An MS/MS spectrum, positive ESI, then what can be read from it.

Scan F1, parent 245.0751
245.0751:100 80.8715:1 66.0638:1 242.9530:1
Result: Ion formula C7H14N2NaO6+; adduct and structure open. This ion alone may not settle the call. Observed at 8.3 min. Energy setting: 30.

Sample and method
Organism: Homo sapiens
Acquired on: Thermo Q Exactive Plus Orbitrap
Method: HILIC, positive mode
Material: jejunum lumen supernatant
Time: time point 1
This injection: factor: Time point 1
Project: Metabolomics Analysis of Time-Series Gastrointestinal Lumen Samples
